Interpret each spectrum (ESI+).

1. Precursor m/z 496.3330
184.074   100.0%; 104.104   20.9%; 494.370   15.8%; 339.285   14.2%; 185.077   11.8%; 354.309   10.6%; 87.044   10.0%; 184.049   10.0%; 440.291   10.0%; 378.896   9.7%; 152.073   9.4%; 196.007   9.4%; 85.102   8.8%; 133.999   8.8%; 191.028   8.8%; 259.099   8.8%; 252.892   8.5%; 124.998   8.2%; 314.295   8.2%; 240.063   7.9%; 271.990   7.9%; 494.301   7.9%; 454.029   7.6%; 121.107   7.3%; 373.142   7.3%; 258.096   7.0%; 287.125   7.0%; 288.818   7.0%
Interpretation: Low-mass fragments fit 87.044 C4H7O2+, 85.102 C6H13+. Formula: undetermined. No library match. It comes off at 5.5 min.

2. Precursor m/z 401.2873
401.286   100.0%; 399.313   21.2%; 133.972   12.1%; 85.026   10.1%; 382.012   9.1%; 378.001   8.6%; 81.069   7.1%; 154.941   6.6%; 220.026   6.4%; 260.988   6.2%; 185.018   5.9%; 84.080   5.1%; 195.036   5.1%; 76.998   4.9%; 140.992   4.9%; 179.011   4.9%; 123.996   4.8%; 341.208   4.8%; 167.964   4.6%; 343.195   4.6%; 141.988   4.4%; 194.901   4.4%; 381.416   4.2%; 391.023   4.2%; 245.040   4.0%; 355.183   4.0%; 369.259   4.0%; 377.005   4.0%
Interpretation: Mass differences fit CH4O to 369.259. Low-mass fragments fit 84.080 C5H10N+. Commonly read as 84.080 (lysine or pipecolate immonium), though other structures fit. Formula: undetermined. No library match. It comes off at 5.6 min.

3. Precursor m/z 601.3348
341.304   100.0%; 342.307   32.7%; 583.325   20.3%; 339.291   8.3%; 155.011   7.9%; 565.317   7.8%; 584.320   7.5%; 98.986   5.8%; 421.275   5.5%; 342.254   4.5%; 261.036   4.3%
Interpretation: Probably LPI 18:0, C27H53O12P, as [M+H]+. It comes off at 5.6 min.
Annotated peaks: 583.325: C27H52O11P+ | 565.317: C27H50O10P+ | 421.275: C21H42O6P+ | 341.304: C21H41O3+ | 339.291: C21H39O3+ | 261.036: C6H14O9P+ | 155.011: C3H8O5P+ | 98.986: H4O4P+

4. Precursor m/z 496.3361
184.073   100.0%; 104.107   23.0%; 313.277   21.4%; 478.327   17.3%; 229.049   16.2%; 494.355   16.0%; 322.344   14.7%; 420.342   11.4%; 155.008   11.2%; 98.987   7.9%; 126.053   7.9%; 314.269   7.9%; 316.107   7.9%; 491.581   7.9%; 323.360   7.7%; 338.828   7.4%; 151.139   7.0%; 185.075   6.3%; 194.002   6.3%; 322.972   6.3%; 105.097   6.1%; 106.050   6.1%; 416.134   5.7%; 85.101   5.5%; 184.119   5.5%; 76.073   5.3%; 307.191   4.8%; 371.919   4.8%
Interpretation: Best ion formula, uncertain: C24H51NO7P+. This scan alone may not settle the call. It comes off at 5.6 min.
Annotated peaks: 478.327: C24H49NO6P+ | 314.269: C18H36NO3+ | 184.073: C5H15NO4P+ | 106.050: C3H8NO3+ | 104.107: C5H14NO+ | 85.101: C6H13+

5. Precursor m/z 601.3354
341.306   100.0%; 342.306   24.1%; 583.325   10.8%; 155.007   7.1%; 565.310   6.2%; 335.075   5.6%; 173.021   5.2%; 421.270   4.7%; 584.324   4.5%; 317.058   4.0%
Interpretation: Probably LPI 18:0, C27H53O12P, as [M+H]+. It comes off at 5.6 min.
Annotated peaks: 583.325: C27H52O11P+ | 565.310: C27H50O10P+ | 421.270: C21H42O6P+ | 341.306: C21H41O3+ | 335.075: C9H20O11P+ | 173.021: C3H10O6P+

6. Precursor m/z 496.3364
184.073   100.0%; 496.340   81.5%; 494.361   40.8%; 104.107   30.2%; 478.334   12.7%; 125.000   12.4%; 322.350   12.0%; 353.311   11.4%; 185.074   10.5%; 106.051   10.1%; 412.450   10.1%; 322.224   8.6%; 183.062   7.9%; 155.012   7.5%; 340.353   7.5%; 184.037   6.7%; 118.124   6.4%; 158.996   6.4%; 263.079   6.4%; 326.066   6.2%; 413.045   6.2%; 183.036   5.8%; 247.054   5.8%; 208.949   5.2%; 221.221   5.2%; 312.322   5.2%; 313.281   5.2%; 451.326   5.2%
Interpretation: Best ion formula, uncertain: C24H51NO7P+. It comes off at 5.6 min.
Annotated peaks: 496.340: C24H51NO7P+ (precursor) | 184.073: C5H15NO4P+ | 184.037: C4H11NO5P+ | 125.000: C2H6O4P+ | 104.107: C5H14NO+

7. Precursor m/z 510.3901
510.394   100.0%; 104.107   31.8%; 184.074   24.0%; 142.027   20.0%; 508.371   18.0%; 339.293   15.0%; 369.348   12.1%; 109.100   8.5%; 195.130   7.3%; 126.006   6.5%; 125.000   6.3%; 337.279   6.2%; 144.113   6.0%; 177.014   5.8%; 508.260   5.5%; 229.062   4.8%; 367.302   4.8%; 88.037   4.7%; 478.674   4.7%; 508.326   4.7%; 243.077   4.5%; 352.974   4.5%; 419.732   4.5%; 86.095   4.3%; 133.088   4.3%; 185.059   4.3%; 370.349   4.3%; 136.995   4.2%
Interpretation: Best ion formula, uncertain: C26H57NO6P+. It comes off at 5.6 min.

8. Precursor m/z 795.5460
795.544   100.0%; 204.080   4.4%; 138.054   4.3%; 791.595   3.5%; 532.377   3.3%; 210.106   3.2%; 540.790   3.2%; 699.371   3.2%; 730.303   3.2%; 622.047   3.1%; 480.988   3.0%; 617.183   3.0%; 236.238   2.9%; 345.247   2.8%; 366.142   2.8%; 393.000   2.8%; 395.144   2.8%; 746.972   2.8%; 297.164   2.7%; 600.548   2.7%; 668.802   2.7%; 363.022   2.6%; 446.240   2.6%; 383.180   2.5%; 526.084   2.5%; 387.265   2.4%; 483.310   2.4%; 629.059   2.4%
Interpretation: Best ion formula, uncertain: C39H80NaO14+. Another ion of the same compound would help confirm this. It comes off at 5.7 min.

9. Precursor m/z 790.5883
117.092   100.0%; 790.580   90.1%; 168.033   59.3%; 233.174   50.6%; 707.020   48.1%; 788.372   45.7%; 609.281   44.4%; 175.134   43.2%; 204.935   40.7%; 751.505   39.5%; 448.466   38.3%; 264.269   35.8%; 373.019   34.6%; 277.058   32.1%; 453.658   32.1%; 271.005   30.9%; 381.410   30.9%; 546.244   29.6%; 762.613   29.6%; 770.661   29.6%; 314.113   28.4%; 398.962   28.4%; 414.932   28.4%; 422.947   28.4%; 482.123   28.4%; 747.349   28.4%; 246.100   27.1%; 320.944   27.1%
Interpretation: Formula: undetermined. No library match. It comes off at 5.7 min.

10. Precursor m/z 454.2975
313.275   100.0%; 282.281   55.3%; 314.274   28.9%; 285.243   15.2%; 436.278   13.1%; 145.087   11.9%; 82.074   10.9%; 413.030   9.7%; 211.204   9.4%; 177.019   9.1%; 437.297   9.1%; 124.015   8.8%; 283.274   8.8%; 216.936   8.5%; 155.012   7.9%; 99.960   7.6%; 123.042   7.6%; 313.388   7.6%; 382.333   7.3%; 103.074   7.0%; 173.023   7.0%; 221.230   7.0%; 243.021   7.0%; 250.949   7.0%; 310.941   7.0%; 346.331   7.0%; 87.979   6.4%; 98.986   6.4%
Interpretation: Best ion formula, uncertain: C28H40NO4+. This scan alone may not settle the call. It comes off at 5.7 min.

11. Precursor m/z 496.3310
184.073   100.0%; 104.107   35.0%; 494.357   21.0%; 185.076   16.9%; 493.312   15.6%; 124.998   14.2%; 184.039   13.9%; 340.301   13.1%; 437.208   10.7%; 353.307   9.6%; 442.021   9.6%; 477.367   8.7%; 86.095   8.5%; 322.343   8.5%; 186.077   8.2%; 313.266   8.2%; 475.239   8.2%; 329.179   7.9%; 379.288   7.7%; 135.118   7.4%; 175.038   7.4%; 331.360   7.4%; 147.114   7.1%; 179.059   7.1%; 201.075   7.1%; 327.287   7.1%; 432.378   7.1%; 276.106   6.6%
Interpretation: Low-mass fragments fit 135.118 C10H15+, 104.107 C5H14NO+, 86.095 C5H12N+. Commonly read as 104.107 (choline), though other structures fit. Formula: undetermined. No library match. It comes off at 5.7 min.

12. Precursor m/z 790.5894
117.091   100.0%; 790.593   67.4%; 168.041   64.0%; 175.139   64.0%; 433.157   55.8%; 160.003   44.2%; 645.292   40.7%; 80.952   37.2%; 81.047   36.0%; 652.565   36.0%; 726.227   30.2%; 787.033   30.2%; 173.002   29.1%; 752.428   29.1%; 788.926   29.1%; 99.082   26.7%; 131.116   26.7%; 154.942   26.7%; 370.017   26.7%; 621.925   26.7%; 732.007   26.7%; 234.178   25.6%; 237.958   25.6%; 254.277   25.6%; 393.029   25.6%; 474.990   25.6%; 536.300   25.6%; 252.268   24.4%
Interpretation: Best ion formula, uncertain: C39H84NO14+. Another ion of the same compound would help confirm this. It comes off at 5.7 min.

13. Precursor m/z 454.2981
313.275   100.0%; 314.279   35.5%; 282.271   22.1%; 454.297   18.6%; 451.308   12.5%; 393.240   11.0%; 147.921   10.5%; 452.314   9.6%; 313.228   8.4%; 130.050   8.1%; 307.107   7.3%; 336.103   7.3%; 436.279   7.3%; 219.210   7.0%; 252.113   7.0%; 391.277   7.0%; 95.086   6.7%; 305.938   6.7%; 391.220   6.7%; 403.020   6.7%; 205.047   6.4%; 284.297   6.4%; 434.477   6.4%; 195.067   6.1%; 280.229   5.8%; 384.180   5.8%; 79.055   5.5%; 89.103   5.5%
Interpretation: Best ion formula, uncertain: C28H40NO4+. This scan alone may not settle the call. It comes off at 5.7 min.

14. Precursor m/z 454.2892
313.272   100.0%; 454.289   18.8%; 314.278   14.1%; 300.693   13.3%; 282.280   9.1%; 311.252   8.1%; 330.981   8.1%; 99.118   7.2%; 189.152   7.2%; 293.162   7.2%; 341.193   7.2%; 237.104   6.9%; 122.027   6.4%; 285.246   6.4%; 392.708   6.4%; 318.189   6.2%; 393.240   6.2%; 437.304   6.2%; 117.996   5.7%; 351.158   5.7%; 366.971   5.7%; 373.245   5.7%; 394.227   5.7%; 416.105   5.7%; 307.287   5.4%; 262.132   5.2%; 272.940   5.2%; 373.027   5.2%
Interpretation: Ion formula C21H45NO7P+; adduct and structure open. This scan alone may not settle the call. It comes off at 5.7 min.
Annotated peaks: 454.289: C21H45NO7P+ (precursor) | 393.240: C19H38O6P+ | 313.272: C19H37O3+ | 282.280: C18H36NO+ | 99.118: C7H15+

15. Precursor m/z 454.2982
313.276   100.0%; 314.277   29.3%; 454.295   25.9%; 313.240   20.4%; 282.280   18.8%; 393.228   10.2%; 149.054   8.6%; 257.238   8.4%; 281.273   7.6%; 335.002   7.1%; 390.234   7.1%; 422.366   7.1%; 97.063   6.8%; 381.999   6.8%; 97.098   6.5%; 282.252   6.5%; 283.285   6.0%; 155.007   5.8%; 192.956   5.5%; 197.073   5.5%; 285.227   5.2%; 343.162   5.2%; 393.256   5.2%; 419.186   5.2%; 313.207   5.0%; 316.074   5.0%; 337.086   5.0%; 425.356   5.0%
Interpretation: Best ion formula, uncertain: C28H40NO4+. This scan alone may not settle the call. It comes off at 5.7 min.

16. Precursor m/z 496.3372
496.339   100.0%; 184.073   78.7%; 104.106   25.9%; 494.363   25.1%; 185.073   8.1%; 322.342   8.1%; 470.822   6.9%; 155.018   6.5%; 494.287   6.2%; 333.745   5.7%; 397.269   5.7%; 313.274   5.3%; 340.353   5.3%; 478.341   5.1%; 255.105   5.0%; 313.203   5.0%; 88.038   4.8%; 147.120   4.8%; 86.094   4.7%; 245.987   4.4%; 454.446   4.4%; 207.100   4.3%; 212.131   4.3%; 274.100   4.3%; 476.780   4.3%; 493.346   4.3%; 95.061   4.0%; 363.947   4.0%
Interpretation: Best ion formula, uncertain: C24H51NO7P+. It comes off at 5.7 min.
Annotated peaks: 496.339: C24H51NO7P+ (precursor) | 397.269: C19H42O6P+ | 313.274: C19H37O3+ | 207.100: C12H15O3+ | 184.073: C5H15NO4P+ | 104.106: C5H14NO+ | 88.038: C3H6NO2+

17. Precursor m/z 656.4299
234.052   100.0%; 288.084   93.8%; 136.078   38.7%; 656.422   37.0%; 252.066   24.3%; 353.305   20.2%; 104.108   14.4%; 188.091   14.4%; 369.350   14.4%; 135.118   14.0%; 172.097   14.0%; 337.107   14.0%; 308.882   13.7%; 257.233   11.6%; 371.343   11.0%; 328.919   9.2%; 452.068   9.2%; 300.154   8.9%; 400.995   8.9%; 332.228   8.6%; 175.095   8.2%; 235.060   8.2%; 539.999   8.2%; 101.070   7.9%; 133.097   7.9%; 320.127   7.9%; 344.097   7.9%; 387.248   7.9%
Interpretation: Low-mass fragments fit 104.108 C5H14NO+, 101.070 C4H9N2O+. Formula: undetermined. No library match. It comes off at 5.8 min.

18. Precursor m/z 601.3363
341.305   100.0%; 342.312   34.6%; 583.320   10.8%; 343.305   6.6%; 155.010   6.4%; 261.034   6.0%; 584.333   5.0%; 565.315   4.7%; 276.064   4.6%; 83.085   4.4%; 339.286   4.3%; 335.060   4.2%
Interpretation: Probably LPI 18:0, C27H53O12P, as [M+H]+. It comes off at 5.8 min.
Annotated peaks: 583.320: C27H52O11P+ | 565.315: C27H50O10P+ | 341.305: C21H41O3+ | 155.010: C3H8O5P+ | 83.085: C6H11+

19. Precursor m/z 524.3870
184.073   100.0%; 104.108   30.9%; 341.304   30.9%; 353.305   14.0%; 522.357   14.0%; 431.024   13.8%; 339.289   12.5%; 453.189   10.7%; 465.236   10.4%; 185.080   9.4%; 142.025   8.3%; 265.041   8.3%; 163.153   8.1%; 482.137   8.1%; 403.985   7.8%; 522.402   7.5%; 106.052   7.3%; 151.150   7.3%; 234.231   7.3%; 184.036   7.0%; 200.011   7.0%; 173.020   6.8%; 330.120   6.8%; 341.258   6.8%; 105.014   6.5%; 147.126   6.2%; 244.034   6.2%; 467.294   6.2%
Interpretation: Low-mass fragments fit 104.108 C5H14NO+. Commonly read as 104.108 (choline), though other structures fit. Formula: undetermined. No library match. It comes off at 5.8 min.

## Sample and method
Mass spectrometer: impact
Study design: Fecal metabolomics of healthy rural infants sampled repeatedly over a series of study visits in a legume supplementation study. The design supports comparing metabolite profiles across study days within the same infants.
Run type: blank
Method: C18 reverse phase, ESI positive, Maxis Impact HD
Title: Malawi Legume Study
Tags: Stool, metabolomics
